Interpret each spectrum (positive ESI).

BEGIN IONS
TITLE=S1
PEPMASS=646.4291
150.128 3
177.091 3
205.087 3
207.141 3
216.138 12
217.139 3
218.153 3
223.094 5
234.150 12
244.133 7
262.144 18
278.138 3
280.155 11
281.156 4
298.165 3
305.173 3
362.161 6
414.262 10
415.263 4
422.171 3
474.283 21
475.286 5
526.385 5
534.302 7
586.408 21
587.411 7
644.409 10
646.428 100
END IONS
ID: Likely formula C35H61NO8 ([M+Na]+, ion C35H61NNaO8+). Confidence 0.72. Observed at 10.3 min.
Peaks: 646.428 C35H61NNaO8+ (precursor) | 586.408 C33H57NNaO6+ (C2H4O2 lost) | 534.302 C27H45NNaO8+ (C8H16 lost) | 474.283 C25H41NNaO6+ (C10H20O2 lost) | 414.262 C23H37NNaO4+ | 362.161 C17H25NNaO6+ | 280.155 C15H22NO4+ | 234.150 C14H20NO2+ | 223.094 C10H16NaO4+ | 216.138 C14H18NO+ | 205.087 C12H13O3+ | 177.091 C11H13O2+ | 150.128 C10H16N+

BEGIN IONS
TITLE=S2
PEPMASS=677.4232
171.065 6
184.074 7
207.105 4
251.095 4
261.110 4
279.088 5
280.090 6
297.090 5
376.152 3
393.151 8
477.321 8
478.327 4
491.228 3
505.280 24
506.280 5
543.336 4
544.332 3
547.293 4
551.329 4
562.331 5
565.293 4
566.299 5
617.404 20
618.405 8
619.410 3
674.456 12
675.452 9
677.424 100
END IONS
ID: Ion formula probably C36H62NaO10+. Likely class: Steroids and steroid derivatives. Confidence 0.60. Observed at 10.3 min.
Peaks: 677.424 C36H62NaO10+ (precursor) | 617.404 C34H58NaO8+ (C2H4O2 lost) | 547.293 C28H44NaO9+ (C8H18O lost) | 505.280 C26H42NaO8+ (C10H20O2 lost) | 491.228 C24H36NaO9+ (C12H26O lost) | 393.151 C18H26NaO8+ | 279.088 C14H15O6+ | 261.110 C13H18NaO4+ | 171.065 C8H11O4+

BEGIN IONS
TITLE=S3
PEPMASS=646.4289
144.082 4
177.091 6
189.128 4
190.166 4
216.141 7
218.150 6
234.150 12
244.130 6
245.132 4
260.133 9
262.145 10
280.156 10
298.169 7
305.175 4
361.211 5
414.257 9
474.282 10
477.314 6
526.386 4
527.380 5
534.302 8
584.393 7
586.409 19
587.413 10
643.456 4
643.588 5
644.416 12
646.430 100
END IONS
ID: Likely formula C35H61NO8 ([M+Na]+, ion C35H61NNaO8+). This scan alone may not settle the call. Confidence 0.71. Observed at 10.3 min.
Peaks: 646.430 C35H61NNaO8+ (precursor) | 586.409 C33H57NNaO6+ (C2H4O2 lost) | 534.302 C27H45NNaO8+ (C8H16 lost) | 474.282 C25H41NNaO6+ (C10H20O2 lost) | 280.156 C15H22NO4+ | 262.145 C15H20NO3+ | 244.130 C13H19NNaO2+ | 234.150 C14H20NO2+ | 218.150 C12H21NNaO+ | 189.128 C13H17O+ | 177.091 C11H13O2+ | 144.082 C10H10N+

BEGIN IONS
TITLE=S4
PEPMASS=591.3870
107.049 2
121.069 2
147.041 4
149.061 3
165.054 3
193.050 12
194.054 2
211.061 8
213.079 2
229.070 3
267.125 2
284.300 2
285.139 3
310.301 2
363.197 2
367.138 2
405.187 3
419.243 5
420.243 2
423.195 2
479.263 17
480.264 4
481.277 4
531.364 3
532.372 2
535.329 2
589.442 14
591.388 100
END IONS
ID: Likely formula C32H56O8 ([M+Na]+, ion C32H56NaO8+). This scan alone may not settle the call. Confidence 0.77. Observed at 10.7 min.
Peaks: 591.388 C32H56NaO8+ (precursor) | 535.329 C28H48NaO8+ (C4H8 lost) | 531.364 C30H52NaO6+ (C2H4O2 lost) | 479.263 C24H40NaO8+ (C8H16 lost) | 419.243 C22H36NaO6+ (C10H20O2 lost) | 405.187 C20H30NaO7+ (C12H26O lost) | 367.138 C16H24NaO8+ | 363.197 C15H32NaO8+ | 267.125 C14H19O5+ | 211.061 C10H11O5+ | 193.050 C10H9O4+ | 165.054 C9H9O3+ | 149.061 C9H9O2+ | 147.041 C7H8NaO2+ | 107.049 C7H7O+

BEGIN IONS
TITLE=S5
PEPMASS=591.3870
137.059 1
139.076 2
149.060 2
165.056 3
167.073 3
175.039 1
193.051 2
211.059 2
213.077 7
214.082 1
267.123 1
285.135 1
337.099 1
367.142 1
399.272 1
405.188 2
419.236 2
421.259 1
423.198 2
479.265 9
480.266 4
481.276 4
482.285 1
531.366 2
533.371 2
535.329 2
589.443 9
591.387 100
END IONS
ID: Likely formula C32H56O8 ([M+Na]+, ion C32H56NaO8+). Confidence 0.80. Observed at 10.7 min.
Peaks: 591.387 C32H56NaO8+ (precursor) | 535.329 C28H48NaO8+ (C4H8 lost) | 531.366 C30H52NaO6+ (C2H4O2 lost) | 481.276 C24H42NaO8+ (C8H14 lost) | 479.265 C24H40NaO8+ (C8H16 lost) | 423.198 C20H32NaO8+ (C12H24 lost) | 405.188 C20H30NaO7+ (C12H26O lost) | 285.135 C14H21O6+ | 267.123 C14H19O5+ | 213.077 C10H13O5+ | 211.059 C8H12NaO5+ | 193.051 C10H9O4+ | 175.039 C10H7O3+ | 165.056 C9H9O3+ | 149.060 C9H9O2+ | 139.076 C8H11O2+

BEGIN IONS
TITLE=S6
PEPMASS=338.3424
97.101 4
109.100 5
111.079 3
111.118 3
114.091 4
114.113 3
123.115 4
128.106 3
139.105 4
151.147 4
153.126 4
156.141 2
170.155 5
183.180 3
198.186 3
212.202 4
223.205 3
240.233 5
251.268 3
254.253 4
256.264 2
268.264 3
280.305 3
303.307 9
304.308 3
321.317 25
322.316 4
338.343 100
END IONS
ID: Likely the lipid FA 22:1 amide (C22H43NO, [M+H]+). Confidence 0.75. Observed at 10.7 min.
Peaks: 338.343 C22H44NO+ (precursor) | 321.317 C22H41O+ (NH3 lost) | 303.307 C22H39+ (H2O + NH3 lost) | 268.264 C17H34NO+ (C5H10 lost) | 256.264 C16H34NO+ (C6H10 lost) | 240.233 C15H30NO+ (C7H14 lost) | 223.205 C15H27O+ (C7H17N lost) | 212.202 C13H26NO+ (C9H18 lost) | 198.186 C12H24NO+ (C10H20 lost) | 170.155 C10H20NO+ (C12H24 lost) | 114.091 C6H12NO+ | 111.118 C8H15+ | 111.079 C7H11O+ | 97.101 C7H13+

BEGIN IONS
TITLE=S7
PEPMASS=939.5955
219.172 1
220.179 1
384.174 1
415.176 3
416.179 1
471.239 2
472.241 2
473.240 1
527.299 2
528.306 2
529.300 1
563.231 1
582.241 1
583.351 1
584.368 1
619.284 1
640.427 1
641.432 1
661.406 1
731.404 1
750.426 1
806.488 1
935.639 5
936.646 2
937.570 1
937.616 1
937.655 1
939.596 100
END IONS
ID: Likely formula C56H84O10 ([M+Na]+, ion C56H84NaO10+). Confidence 0.81. Observed at 10.8 min.
Peaks: 939.596 C56H84NaO10+ (precursor) | 661.406 C39H58NaO7+ | 619.284 C34H44NaO9+ | 563.231 C32H35O9+ | 219.172 C13H24NaO+
Possible structures for C56H84O10 [M+Na]+ (probability): 43% CC(C)(C)c1cc(CCC(=O)OCC(CO)(COC(=O)CCc2cc(C(C)(C)C)c(O)c(C(C)(C)C)c2)COC(=O)CCc2cc(C(C)(C)C)c(O)c(C(C)(C)C)c2)cc(C(C)(C)C)c1O | 8% COCC(COC(=O)CCc1cc(C(C)C)c(O)c(C(C)(C)C)c1)(COC(=O)CCc1cc(C(C)(C)C)c(O)c(C(C)(C)C)c1)COC(=O)CCc1cc(C(C)(C)C)c(O)c(C(C)(C)C)c1 | 49% something else

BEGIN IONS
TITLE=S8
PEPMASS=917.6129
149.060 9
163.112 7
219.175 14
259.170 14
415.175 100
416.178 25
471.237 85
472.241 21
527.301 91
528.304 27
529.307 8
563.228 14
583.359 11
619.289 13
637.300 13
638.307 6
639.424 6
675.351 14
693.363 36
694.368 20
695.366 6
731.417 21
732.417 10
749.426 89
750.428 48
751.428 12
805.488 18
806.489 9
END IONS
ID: [M+H]+ of C56H84O10; best candidate, uncertain: CC(C)(C)c1cc(CCC(=O)OCC(CO)(COC(=O)CCc2cc(C(C)(C)C)c(O)c(C(C)(C)C)c2)COC(=O)CCc2cc(C(C)(C)C)c(O)c(C(C)(C)C)c2)cc(C(C)(C)C)c1O. Confidence 0.66. Observed at 10.8 min.
Peaks: 805.488 C48H69O10+ (C8H16 lost) | 749.426 C44H61O10+ (C12H24 lost) | 731.417 C44H59O9+ (C12H26O lost) | 693.363 C40H53O10+ | 675.351 C40H51O9+ | 639.424 C39H59O7+ | 637.300 C36H45O10+ | 619.289 C36H43O9+ | 563.228 C32H35O9+ | 527.301 C31H43O7+ | 471.237 C27H35O7+ | 415.175 C23H27O7+ | 259.170 C17H23O2+ | 219.175 C15H23O+ | 163.112 C11H15O+ | 149.060 C9H9O2+
Possible structures for C56H84O10 [M+H]+ (probability): 66% CC(C)(C)c1cc(CCC(=O)OCC(CO)(COC(=O)CCc2cc(C(C)(C)C)c(O)c(C(C)(C)C)c2)COC(=O)CCc2cc(C(C)(C)C)c(O)c(C(C)(C)C)c2)cc(C(C)(C)C)c1O | 34% something else

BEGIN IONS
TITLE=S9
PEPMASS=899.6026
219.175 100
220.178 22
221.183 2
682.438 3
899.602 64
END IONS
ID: Ion formula probably C56H83O9+. Confidence 0.67. Observed at 10.8 min.
Peaks: 899.602 C56H83O9+ (precursor) | 219.175 C15H23O+
Possible structures for C56H84O10 [M+H-H2O]+ (probability): 32% CC(C)(C)c1cc(CCC(=O)OCC(CO)(COC(=O)CCc2cc(C(C)(C)C)c(O)c(C(C)(C)C)c2)COC(=O)CCc2cc(C(C)(C)C)c(O)c(C(C)(C)C)c2)cc(C(C)(C)C)c1O | 68% something else

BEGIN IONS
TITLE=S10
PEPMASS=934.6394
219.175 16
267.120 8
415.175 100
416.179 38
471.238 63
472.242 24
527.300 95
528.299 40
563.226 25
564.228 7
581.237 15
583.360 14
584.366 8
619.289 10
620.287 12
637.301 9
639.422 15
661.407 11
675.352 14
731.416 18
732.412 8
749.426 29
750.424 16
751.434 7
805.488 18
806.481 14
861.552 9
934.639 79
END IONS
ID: Ion formula probably C56H88NO10+. Another ion of the same compound would help confirm this. Confidence 0.81. Observed at 10.8 min.
Peaks: 934.639 C56H88NO10+ (precursor) | 861.552 C52H77O10+ (C4H11N lost) | 806.481 C47H68NO10+ (C9H20 lost) | 805.488 C48H69O10+ (C8H19N lost) | 750.424 C43H60NO10+ (C13H28 lost) | 749.426 C44H61O10+ (C12H27N lost) | 661.407 C41H57O7+ | 639.422 C39H59O7+ | 637.301 C36H45O10+ | 583.360 C35H51O7+ | 581.237 C32H37O10+ | 528.299 C30H42NO7+ | 527.300 C31H43O7+ | 471.238 C27H35O7+ | 415.175 C23H27O7+ | 219.175 C15H23O+

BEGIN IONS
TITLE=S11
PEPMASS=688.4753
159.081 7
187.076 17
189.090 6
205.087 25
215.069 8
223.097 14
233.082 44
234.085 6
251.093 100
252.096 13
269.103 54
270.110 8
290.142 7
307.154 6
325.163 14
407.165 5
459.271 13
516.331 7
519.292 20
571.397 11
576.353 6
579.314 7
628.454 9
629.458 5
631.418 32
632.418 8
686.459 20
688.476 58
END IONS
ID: Tentative formulas, best first: C33H71NO11P+, score 0.09. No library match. Observed at 10.8 min.

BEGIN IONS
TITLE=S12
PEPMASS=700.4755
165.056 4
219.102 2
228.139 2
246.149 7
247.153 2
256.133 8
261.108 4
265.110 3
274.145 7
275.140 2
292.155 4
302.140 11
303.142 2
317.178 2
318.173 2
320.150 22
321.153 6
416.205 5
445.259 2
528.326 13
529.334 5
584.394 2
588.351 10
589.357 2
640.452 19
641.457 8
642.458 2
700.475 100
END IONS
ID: Neutral losses: C2H4O2 to 640.452. No confident formula. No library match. Observed at 11.0 min.

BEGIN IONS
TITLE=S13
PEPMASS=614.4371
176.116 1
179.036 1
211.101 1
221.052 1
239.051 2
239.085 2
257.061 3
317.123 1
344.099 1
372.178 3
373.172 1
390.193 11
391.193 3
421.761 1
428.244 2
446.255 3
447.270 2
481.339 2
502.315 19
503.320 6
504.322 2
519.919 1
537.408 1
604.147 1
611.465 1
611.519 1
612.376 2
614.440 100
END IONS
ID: Tentative formulas, best first: C30H65NO9P+, score 0.18. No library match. Observed at 11.1 min.

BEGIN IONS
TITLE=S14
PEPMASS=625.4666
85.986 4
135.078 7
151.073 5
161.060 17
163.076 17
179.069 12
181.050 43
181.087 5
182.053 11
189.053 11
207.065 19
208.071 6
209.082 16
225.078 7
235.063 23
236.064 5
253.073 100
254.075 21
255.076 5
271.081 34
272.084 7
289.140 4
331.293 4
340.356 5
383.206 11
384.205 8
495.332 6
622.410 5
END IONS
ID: Ion formula probably C36H65O8+. Confidence 0.59. Observed at 11.1 min.
Peaks: 495.332 C28H47O7+ (C8H18O lost) | 383.206 C20H31O7+ | 271.081 C12H15O7+ | 253.073 C12H13O6+ | 209.082 C11H13O4+ | 207.065 C11H11O4+ | 181.087 C10H13O3+ | 181.050 C9H9O4+ | 163.076 C10H11O2+ | 161.060 C10H9O2+

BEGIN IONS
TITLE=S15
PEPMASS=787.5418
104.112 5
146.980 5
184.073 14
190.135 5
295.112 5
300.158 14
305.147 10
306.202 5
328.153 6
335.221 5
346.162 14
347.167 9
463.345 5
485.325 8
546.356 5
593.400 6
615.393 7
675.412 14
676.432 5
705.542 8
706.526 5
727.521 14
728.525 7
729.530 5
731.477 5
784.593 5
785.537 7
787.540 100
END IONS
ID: Neutral losses: C4H8 to 731.477, C2H4O2 to 727.521. No confident formula. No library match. Observed at 11.2 min.

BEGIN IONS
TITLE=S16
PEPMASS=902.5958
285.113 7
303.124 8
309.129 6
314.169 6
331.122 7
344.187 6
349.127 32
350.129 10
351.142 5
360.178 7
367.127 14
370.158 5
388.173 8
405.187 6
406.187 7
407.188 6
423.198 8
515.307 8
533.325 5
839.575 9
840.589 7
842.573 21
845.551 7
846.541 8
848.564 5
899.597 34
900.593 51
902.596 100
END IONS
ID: Neutral losses: 3 H2O to 848.564, C4H8 to 846.541, C2H4O2 to 842.573. No confident formula. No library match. Observed at 11.2 min.

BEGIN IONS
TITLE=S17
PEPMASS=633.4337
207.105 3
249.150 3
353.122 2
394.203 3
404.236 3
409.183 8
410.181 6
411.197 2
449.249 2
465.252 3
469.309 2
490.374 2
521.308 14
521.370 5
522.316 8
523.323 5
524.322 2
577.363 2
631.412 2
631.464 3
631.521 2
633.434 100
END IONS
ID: Ion formula probably C35H62NaO8+. This scan alone may not settle the call. Confidence 0.78. Observed at 11.4 min.
Peaks: 633.434 C35H62NaO8+ (precursor) | 523.323 C27H48NaO8+ (C8H14 lost) | 521.308 C27H46NaO8+ (C8H16 lost) | 449.249 C23H38NaO7+ (C12H24O lost) | 411.197 C19H32NaO8+ | 409.183 C19H30NaO8+ | 353.122 C15H22NaO8+ | 249.150 C15H21O3+

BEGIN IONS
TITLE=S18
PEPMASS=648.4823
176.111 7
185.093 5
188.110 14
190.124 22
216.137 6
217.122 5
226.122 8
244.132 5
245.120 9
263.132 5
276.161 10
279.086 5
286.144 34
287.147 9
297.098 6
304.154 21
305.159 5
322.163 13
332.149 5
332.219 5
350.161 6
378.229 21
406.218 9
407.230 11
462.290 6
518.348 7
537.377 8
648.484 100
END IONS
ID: Tentative formulas, best first: C39H70NO2S2+, score 0.12. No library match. Observed at 11.4 min.

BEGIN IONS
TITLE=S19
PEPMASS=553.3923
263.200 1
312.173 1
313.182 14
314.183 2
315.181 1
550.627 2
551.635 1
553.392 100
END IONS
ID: Likely formula C30H58O5S ([M+Na]+, ion C30H58NaO5S+). Confidence 0.70. Observed at 11.5 min.
Possible structures for C30H58O5S [M+Na]+ (probability): 37% Didodecyl 3,3'-sulphinylbispropionate, CCCCCCCCCCCCOC(=O)CC[S+]([O-])CCC(=O)OCCCCCCCCCCCC | 63% something else

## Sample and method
Organism or sample type: Tunicata
Instrument: Bruker Maxis qTOF
Preparation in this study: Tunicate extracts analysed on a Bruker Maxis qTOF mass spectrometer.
Method: Bruker Maxis qTOF
Setting: South Africa marine collection
Material: tunicate extract
Project: South African Tunicate Collection
